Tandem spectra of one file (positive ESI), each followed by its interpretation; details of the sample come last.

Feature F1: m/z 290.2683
290.2697[100] C16H36NO3+ precursor
242.2459[80]
57.0707[43] C4H9+
74.0600[21] C3H8NO+
88.0753[20] C4H10NO+
56.0491[18] C3H6N+
125.0685[14]
122.0810[13] C4H12NO3+
71.0858[13] C5H11+
118.0859[11] C5H12NO2+
58.0671[10]
106.0872[10] C4H12NO2+
276.1569[8]
272.2528[7]
41.0386[7] C3H5+
123.1188[7]
85.0997[5]
44.0496[4] C2H6N+
Result: Ion formula C16H36NO3+; adduct and structure open. Class: Organonitrogen compounds. Estimated probability 0.99. It comes off at 102.1 min.

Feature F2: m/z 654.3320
637.3049[100] C33H51O8P2+ (NH3 lost)
638.3091[18]
581.2433[14] C29H43O8P2+ (C4H11N lost)
582.2371[3]
525.1784[3]
Result: Best ion formula, uncertain: C33H54NO8P2+. The call may need more than this one scan. Estimated probability 0.56. It comes off at 102.1 min.
Candidates for C33H50O8P2 [M+NH4]+, with the chance of each: CC(C)(C)c1ccc(OP2(=O)OCC3(CO2)COP(=O)(Oc2ccc(C(C)(C)C)cc2C(C)(C)C)OC3)c(C(C)(C)C)c1: 0.30; not listed: 0.70

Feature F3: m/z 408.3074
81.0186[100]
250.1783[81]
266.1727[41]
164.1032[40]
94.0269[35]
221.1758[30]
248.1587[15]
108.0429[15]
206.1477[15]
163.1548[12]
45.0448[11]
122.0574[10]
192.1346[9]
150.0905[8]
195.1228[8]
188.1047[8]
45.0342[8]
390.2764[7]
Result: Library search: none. No confident formula. Low-mass fragments fit 163.1548 C6H19N4O+, 45.0342 C2H5O+. It comes off at 102.1 min.

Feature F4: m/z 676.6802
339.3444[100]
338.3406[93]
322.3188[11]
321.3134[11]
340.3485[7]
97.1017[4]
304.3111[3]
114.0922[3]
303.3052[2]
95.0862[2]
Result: Ion formula C44H87N2O2+; adduct and structure open. The selected precursor is its M+1 isotope peak. It comes off at 102.2 min.

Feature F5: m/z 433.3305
71.0861[100] C5H11+
85.1016[73] C6H13+
57.0702[70] C4H9+
149.0222[43] C8H5O3+
43.0547[9] C3H7+
99.1157[8] C7H15+
45.0459[6]
55.0547[4]
89.0597[3]
164.9296[3]
127.1478[3]
157.0813[3]
388.0923[2]
86.1046[2]
Result: C27H45O4+; most likely C27H44O4 as [M+H]+. No structure assigned. Class: Benzene and substituted derivatives. Estimated probability 0.91. It comes off at 102.2 min.
Candidates for C27H44O4 [M+H]+, with the chance of each: CC(C)CCCCCCCOC(=O)c1ccccc1C(=O)OCCCCCCC(C)C: 0.14; 2-O-decyl 1-O-nonyl benzene-1,2-dicarboxylate, CCCCCCCCCCOC(=O)c1ccccc1C(=O)OCCCCCCCCC: 0.09; not listed: 0.77

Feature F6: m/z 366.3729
97.1008[100] C7H13+
57.0706[82] C4H9+
111.1153[82]
111.0787[71]
71.0843[56]
83.0844[55] C6H11+
109.1012[54] C8H13+
69.0697[52] C5H9+
366.3754[50] C24H48NO+ precursor
128.1058[48] C7H14NO+
100.0767[41] C5H10NO+
331.3297[40]
121.1008[40] C9H13+
163.1487[39] C12H19+
151.1489[39] C11H19+
67.0558[37]
253.2480[35]
207.2092[34] C15H27+
Result: Tentatively the lipid FA 24:1 amide (C24H47NO, [M+H]+). Estimated probability 0.65. It comes off at 102.2 min.

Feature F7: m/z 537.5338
299.3054[100] C18H39N2O+
282.2791[99] C18H36NO+
537.5315[83] C34H69N2O2+ precursor
281.2942[75] C18H37N2+
283.2805[13]
300.3056[7]
44.0503[5] C2H6N+
283.0470[5]
223.0599[4]
519.5227[4]
117.0913[4]
111.1172[3]
520.4686[3]
281.0455[3]
298.0791[3]
147.0609[3]
224.0575[3]
87.0453[3]
Result: [M+H]+ of C34H68N2O2; a weak lead is N-[2-(hexadecanoylamino)ethyl]hexadecanamide, CCCCCCCCCCCCCCCC(=O)NCCNC(=O)CCCCCCCCCCCCCCC or something close to it. Class: Fatty Acyls. Estimated probability 0.65. It comes off at 102.3 min.
Candidates for C34H68N2O2 [M+H]+, with the chance of each: N-[2-(hexadecanoylamino)ethyl]hexadecanamide, CCCCCCCCCCCCCCCC(=O)NCCNC(=O)CCCCCCCCCCCCCCC: 0.65; not listed: 0.35

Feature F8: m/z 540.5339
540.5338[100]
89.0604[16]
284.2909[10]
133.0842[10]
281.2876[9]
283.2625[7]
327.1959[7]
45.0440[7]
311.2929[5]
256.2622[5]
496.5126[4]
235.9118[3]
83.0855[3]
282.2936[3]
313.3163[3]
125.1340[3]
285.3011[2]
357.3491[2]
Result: Best ion formula, uncertain: C34H70NO3+. It comes off at 102.4 min.

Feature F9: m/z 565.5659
565.5651[100] C36H73N2O2+ precursor
327.3358[83] C20H43N2O+
299.3037[60] C18H39N2O+
282.2785[60] C18H36NO+
309.3240[60] C20H41N2+
310.3131[44]
281.2954[32] C18H37N2+
547.5561[6] C36H71N2O+ (H2O lost)
521.4744[6]
45.0447[6]
44.0502[6] C2H6N+
283.2830[5]
300.3072[5]
145.1007[4] C11H13+
281.2233[4]
113.1310[4]
328.3400[3]
80.9472[3]
Result: [M+H]+ of C36H72N2O2; a weak lead is N-[2-(hexadecanoylamino)ethyl]octadecanamide, CCCCCCCCCCCCCCCCCC(=O)NCCNC(=O)CCCCCCCCCCCCCCC or something close to it. Estimated probability 0.57. It comes off at 102.4 min.
Candidates for C36H72N2O2 [M+H]+, with the chance of each: N-[2-(hexadecanoylamino)ethyl]octadecanamide, CCCCCCCCCCCCCCCCCC(=O)NCCNC(=O)CCCCCCCCCCCCCCC: 0.57; not listed: 0.43

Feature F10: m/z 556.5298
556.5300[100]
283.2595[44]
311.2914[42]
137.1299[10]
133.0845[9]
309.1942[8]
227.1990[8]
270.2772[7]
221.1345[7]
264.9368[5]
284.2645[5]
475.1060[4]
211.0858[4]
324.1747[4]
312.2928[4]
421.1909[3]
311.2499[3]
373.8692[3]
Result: Best ion formula, uncertain: C34H70NO4+. A better scan would help confirm this. It comes off at 102.5 min.

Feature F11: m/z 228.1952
95.0868[100]
67.0551[91] C5H7+
109.1009[61] C8H13+
71.0492[56] C4H7O+
81.0700[49] C6H9+
83.0855[41] C6H11+
108.0429[38]
92.0598[37]
111.0779[27]
55.0544[27] C4H7+
121.0994[26]
69.0708[25] C5H9+
107.0861[21] C8H11+
43.0564[20]
97.0627[18]
85.0568[16]
169.1004[16]
119.0863[13] C9H11+
Result: Ion formula C13H26NO2+; adduct and structure open. Estimated probability 0.99. It comes off at 102.6 min.

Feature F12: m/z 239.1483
45.0346[100] C2H5O+
89.0604[36] C4H9O2+
133.0872[13]
121.1013[7] C9H13+
161.1271[7]
90.0630[3]
Result: Likely pentaethylene glycol, OCCOCCOCCOCCOCCO or a close isomer (C10H22O6, [M+H]+). Class: Organooxygen compounds. Estimated probability 0.80. It comes off at 102.7 min.
Candidates for C10H22O6 [M+H]+, with the chance of each: pentaethylene glycol, OCCOCCOCCOCCOCCO: 0.33; not listed: 0.67

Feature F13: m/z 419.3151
71.0858[100] C5H11+
149.0221[67]
57.0697[30] C4H9+
85.1020[17] C6H13+
43.0543[10] C3H7+
44.0585[9]
150.0240[6]
72.0880[5]
113.0588[5] C6H9O2+
127.1495[5]
275.1319[4]
351.2252[4]
Result: [M+H]+ of C26H42O4; a weak lead is Diisononyl phthalate, CC(C)CCCCCCOC(=O)c1ccccc1C(=O)OCCCCCCC(C)C or something close to it. Class: Benzene and substituted derivatives. A better scan would help confirm this. Estimated probability 0.66. It comes off at 102.7 min.
Candidates for C26H42O4 [M+H]+, with the chance of each: Diisononyl phthalate, CC(C)CCCCCCOC(=O)c1ccccc1C(=O)OCCCCCCC(C)C: 0.66; Bis(3,5,5-trimethylhexyl) phthalate, CC(CCOC(=O)c1ccccc1C(=O)OCCC(C)CC(C)(C)C)CC(C)(C)C: 0.07; not listed: 0.27

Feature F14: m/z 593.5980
593.5940[100] C38H77N2O2+ precursor
310.3088[69] C20H40NO+
309.3242[52] C20H41N2+
327.3363[38] C20H43N2O+
334.2713[17]
545.2441[12]
532.3226[9]
328.3344[8]
540.4343[8]
408.0472[8]
329.1339[8]
282.2779[8] C18H36NO+
284.2581[8] C17H34NO2+
311.3089[7]
266.9982[6]
338.3344[5]
355.3756[5]
538.9471[4]
Result: [M+H]+ of C38H76N2O2; a weak lead is CCCCCCCCCCCCCCCCCC(=O)NCCNC(=O)CCCCCCCCCCCCCCCCC or something close to it. Class: Fatty Acyls. A better scan would help confirm this. Estimated probability 0.61. It comes off at 102.7 min.
Candidates for C38H76N2O2 [M+H]+, with the chance of each: CCCCCCCCCCCCCCCCCC(=O)NCCNC(=O)CCCCCCCCCCCCCCCCC: 0.61; not listed: 0.39

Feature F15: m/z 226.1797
83.0854[100] C6H11+
69.0707[94] C5H9+
84.0809[84] C5H10N+
41.0402[78]
85.0658[74] C5H9O+
79.0548[68] C6H7+
55.0545[67] C4H7+
81.0703[65] C6H9+
95.0850[63] C7H11+
173.1332[63] C13H17+ (2 H2O + NH3 lost)
56.0488[58] C3H6N+
67.0535[52] C5H7+
121.0983[44]
77.0392[37] C6H5+
107.0867[33] C8H11+
149.1304[25]
99.0640[24]
93.0677[18]
Result: C13H24NO2+; most likely C13H23NO2 as [M+H]+. No structure assigned. Estimated probability 0.84. It comes off at 102.8 min.

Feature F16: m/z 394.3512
89.0606[100]
195.1218[59] C8H19O5+
133.0851[50]
58.0667[36]
167.1059[30] C10H15O2+
196.1664[26]
99.0434[26] C5H7O2+
353.0755[25]
322.2475[20]
107.0688[15]
165.0887[13]
45.0337[11] C2H5O+
113.0538[10]
353.3537[10]
278.0063[8]
257.2100[7]
101.0734[6]
89.1050[3]
Result: Best ion formula, uncertain: C21H48NO5+. The call may need more than this one scan. Estimated probability 0.54. It comes off at 102.9 min.

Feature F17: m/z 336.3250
55.0561[100]
83.0859[79] C6H11+
95.0832[77]
43.0562[64]
109.1007[60] C8H13+
97.1003[59] C7H13+
111.0792[57] C7H11O+
97.0653[52] C6H9O+
168.1451[50]
81.0687[50] C6H9+
147.1179[49] C11H15+
100.0762[47] C5H10NO+
238.2152[43] C15H28NO+ (C7H14 lost)
78.9793[42]
117.0532[38]
280.2592[37]
123.1174[35] C9H15+
111.1164[35] C8H15+
Result: Best ion formula, uncertain: C22H42NO+. Estimated probability 0.83. It comes off at 102.9 min.

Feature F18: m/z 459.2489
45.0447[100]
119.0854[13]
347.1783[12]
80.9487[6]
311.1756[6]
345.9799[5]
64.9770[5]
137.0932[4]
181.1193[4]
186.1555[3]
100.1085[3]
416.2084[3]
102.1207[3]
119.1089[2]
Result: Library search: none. Tentative formulas, best first: C25H35N2O6+ (55% of fragment height). Low-mass fragments fit 119.0854 C9H11+. It comes off at 103.0 min.

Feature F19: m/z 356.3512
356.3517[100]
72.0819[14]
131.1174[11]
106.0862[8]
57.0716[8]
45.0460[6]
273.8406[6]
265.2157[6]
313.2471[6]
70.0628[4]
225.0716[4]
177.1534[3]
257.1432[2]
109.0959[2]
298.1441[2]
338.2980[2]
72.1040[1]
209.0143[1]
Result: Ion formula C22H46NO2+; adduct and structure open. It comes off at 103.0 min.

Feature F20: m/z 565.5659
327.3376[100] C20H43N2O+
299.3058[70] C18H39N2O+
310.3224[54]
565.5649[50] C36H73N2O2+ precursor
282.2823[40]
281.2914[30]
309.3215[23]
487.3737[15]
300.3052[14]
95.0835[10]
111.0797[9] C7H11O+
44.0505[9] C2H6N+
328.3323[8]
368.3072[7]
254.2296[6]
149.0963[6] C10H13O+
45.0441[5]
419.2457[5]
Result: C36H73N2O2+; most likely C36H72N2O2 as [M+H]+. No structure assigned. Estimated probability 0.79. It comes off at 103.0 min.
Candidates for C36H72N2O2 [M+H]+, with the chance of each: N-[2-(hexadecanoylamino)ethyl]octadecanamide, CCCCCCCCCCCCCCCCCC(=O)NCCNC(=O)CCCCCCCCCCCCCCC: 0.38; N-[4-(hexadecanoylamino)butyl]hexadecanamide, CCCCCCCCCCCCCCCC(=O)NCCCCNC(=O)CCCCCCCCCCCCCCC: 0.06; not listed: 0.56

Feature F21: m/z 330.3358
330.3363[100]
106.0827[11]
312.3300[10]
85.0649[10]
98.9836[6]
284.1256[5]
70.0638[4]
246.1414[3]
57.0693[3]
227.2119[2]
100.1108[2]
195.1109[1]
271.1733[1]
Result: Best ion formula, uncertain: C20H44NO2+. It comes off at 103.0 min.

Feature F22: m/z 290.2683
290.2698[100] C16H36NO3+ precursor
242.2466[83] C15H32NO+ (CH4O2 lost)
118.0856[43] C5H12NO2+
74.0612[38] C3H8NO+
58.0661[29] C3H8N+
88.0758[24] C4H10NO+
59.0361[22]
219.1728[14]
95.0855[13] C7H11+
44.0501[13] C2H6N+
100.1089[13]
245.1133[12]
245.2001[11]
57.0702[10] C4H9+
114.0712[9]
43.0534[8] C3H7+
86.0614[6]
42.0336[5] C2H4N+
Result: Best ion formula, uncertain: C16H36NO3+. Estimated probability 0.82. It comes off at 103.2 min.
Candidates for C16H35NO3 [M+H]+, with the chance of each: N,N-bis(2-hydroxyethyl)dodecan-1-amine oxide, CCCCCCCCCCCC[N+]([O-])(CCO)CCO: 0.54; not listed: 0.46

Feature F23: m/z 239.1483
45.0340[100] C2H5O+
89.0603[38] C4H9O2+
123.1143[12]
67.0550[7] C5H7+
121.1027[7]
85.0666[6]
121.0677[4]
133.0819[4]
45.0595[3]
Result: Likely pentaethylene glycol, OCCOCCOCCOCCOCCO or a close isomer (C10H22O6, [M+H]+). Class: Organooxygen compounds. Estimated probability 0.78. It comes off at 103.2 min.
Candidates for C10H22O6 [M+H]+, with the chance of each: pentaethylene glycol, OCCOCCOCCOCCOCCO: 0.32; not listed: 0.68

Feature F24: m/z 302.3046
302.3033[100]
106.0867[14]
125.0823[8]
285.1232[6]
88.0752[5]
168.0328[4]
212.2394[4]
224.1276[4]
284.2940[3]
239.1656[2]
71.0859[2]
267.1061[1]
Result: Ion formula C18H40NO2+; adduct and structure open. It comes off at 103.2 min.

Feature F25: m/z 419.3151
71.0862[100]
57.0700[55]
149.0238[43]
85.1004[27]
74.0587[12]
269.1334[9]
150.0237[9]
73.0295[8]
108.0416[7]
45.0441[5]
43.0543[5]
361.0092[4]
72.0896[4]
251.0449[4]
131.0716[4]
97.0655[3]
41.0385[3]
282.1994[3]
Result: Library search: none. No confident formula. Low-mass fragments fit 85.1004 C6H13+, 73.0295 C3H5O2+, 71.0862 C5H11+, 57.0700 C4H9+, 43.0543 C3H7+. It comes off at 103.3 min.

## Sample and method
Organism: Homo sapiens
Acquired on: 6545 Q-TOF LC/MS
Dose: 20 uL injection
Study: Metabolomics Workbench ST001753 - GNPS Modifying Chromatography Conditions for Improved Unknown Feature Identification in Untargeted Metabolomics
Keywords: GNPS
